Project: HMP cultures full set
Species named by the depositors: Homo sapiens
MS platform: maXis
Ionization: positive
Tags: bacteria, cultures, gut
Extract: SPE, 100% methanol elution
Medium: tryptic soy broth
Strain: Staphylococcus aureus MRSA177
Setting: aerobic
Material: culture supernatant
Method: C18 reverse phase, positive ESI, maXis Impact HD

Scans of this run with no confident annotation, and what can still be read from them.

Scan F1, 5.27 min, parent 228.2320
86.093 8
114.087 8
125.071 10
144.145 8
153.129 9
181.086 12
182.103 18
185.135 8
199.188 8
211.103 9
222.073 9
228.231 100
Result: The ion is C14H30NO+. This scan alone may not settle the call.

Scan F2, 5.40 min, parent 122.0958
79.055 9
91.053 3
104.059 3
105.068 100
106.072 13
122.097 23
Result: The ion is C8H12N+. This scan alone may not settle the call.

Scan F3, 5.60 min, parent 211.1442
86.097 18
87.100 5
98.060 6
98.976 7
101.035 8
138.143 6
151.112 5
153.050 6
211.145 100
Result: C11H19N2O2+; most likely C11H18N2O2 as [M+H]+. No structure assigned.
Peak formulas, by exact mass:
  86.097 C5H12N+ (loss of C6H7NO2)
  98.060 C5H8NO+ (loss of C6H11NO)
  101.035 C3H5N2O2+ (loss of C8H14)
  151.112 C10H15O+ (loss of CH4N2O)
  211.145 C11H19N2O2+ (precursor)

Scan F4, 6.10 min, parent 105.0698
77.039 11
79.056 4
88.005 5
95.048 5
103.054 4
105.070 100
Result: The ion is C8H9+.

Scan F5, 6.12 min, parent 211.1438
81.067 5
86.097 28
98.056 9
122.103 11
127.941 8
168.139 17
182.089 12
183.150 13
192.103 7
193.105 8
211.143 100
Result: C11H19N2O2+; most likely C11H18N2O2 as [M+H]+. No structure assigned.

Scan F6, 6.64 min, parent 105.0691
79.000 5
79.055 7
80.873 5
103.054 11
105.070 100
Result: The ion is C8H9+.

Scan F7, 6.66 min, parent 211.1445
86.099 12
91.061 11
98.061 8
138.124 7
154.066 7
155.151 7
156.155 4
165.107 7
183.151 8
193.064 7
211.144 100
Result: Best ion formula, uncertain: C11H19N2O2+.

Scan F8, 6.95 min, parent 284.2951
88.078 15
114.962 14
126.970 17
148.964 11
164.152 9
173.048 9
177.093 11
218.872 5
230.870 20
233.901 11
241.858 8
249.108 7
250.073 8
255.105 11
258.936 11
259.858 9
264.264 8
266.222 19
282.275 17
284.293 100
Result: Best ion formula, uncertain: C18H38NO+. Some main peaks are unassigned, so the spectrum may be mixed.

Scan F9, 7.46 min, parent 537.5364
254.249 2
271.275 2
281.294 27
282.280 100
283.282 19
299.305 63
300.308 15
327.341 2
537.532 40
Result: [M+H]+ of C34H68N2O2; a weak lead is N-[2-(hexadecanoylamino)ethyl]hexadecanamide, CCCCCCCCCCCCCCCC(=O)NCCNC(=O)CCCCCCCCCCCCCCC or something close to it. Likely class: Fatty Acyls.
Peak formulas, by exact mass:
  281.294 C18H37N2+
  282.280 C18H36NO+
  299.305 C18H39N2O+
  537.532 C34H69N2O2+ (precursor)
Candidates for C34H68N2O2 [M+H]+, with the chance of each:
  0.67 N-[2-(hexadecanoylamino)ethyl]hexadecanamide, CCCCCCCCCCCCCCCC(=O)NCCNC(=O)CCCCCCCCCCCCCCC
  0.33 something else

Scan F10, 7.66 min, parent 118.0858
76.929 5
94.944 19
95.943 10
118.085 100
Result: Best ion formula, uncertain: C5H12NO2+. This scan alone may not settle the call.

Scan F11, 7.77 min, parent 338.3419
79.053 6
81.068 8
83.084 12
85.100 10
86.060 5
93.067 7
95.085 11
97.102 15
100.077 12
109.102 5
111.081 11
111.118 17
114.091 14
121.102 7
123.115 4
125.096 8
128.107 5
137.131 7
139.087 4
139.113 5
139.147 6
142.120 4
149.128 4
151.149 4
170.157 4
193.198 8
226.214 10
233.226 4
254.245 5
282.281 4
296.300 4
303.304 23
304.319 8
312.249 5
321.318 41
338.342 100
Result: Tentatively the lipid FA 22:1 amide (C22H43NO, [M+H]+).
Peak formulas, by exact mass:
  79.053 C6H7+
  81.068 C6H9+
  85.100 C6H13+
  86.060 C4H8NO+
  95.085 C7H11+
  97.102 C7H13+
  109.102 C8H13+
  111.081 C7H11O+
  111.118 C8H15+
  114.091 C6H12NO+
  121.102 C9H13+
  125.096 C8H13O+
  128.107 C7H14NO+
  139.147 C10H19+ (loss of C12H25NO)
  151.149 C11H19+ (loss of C11H25NO)
  226.214 C14H28NO+ (loss of C8H16)
  303.304 C22H39+ (loss of H2O + NH3)
  338.342 C22H44NO+ (precursor)

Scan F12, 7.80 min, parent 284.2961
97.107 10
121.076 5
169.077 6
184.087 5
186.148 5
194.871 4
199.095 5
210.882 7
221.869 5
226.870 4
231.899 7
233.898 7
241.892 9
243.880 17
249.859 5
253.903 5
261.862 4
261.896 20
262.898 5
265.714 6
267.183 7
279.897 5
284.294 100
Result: Best ion formula, uncertain: C18H38NO+. This scan alone may not settle the call.

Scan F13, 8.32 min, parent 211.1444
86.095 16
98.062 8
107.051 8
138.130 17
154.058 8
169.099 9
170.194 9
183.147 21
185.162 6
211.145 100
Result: C11H19N2O2+; most likely C11H18N2O2 as [M+H]+. No structure assigned.

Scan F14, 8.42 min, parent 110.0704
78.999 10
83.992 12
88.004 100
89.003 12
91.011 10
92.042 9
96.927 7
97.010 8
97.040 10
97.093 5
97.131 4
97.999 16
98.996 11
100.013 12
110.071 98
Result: Best ion formula, uncertain: C5H8N3+. This scan alone may not settle the call. Some main peaks are unassigned, so the spectrum may be mixed.

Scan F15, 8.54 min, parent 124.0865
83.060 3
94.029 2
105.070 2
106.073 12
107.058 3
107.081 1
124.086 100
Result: The ion is C6H10N3+. This scan alone may not settle the call.

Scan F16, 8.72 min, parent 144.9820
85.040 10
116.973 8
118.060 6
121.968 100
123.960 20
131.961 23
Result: Likely inorganic or metal-containing ion.
